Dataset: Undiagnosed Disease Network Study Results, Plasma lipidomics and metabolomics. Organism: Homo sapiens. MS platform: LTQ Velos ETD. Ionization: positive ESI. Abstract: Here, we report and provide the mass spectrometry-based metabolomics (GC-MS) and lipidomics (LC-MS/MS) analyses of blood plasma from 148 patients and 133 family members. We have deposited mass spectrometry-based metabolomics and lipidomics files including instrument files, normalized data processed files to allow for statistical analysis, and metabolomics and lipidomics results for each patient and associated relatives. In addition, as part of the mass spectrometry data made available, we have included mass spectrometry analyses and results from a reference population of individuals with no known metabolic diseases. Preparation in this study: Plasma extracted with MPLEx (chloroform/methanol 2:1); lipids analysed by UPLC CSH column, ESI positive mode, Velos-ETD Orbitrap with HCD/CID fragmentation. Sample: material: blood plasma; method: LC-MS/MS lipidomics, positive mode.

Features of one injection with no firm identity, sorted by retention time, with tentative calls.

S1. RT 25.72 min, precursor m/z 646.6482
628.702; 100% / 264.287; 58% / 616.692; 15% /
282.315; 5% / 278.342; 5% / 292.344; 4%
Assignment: Ion formula C43H84NO2+; adduct and structure open. A better scan would help confirm this. Much of the strong signal is not assigned to this ion.

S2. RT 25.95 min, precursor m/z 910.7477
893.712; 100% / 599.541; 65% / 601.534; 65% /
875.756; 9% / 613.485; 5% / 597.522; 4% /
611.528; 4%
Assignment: Best ion formula, uncertain: C57H100NO7+. This ion alone may not settle the call.
Peaks:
- 597.522: C40H69O3+
- 599.541: C40H71O3+
- 601.534: C43H69O+

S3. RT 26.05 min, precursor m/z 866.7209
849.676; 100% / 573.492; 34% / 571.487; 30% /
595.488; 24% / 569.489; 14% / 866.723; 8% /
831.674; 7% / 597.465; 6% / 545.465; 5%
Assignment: Ion formula C55H96NO6+; adduct and structure open. A better scan would help confirm this.
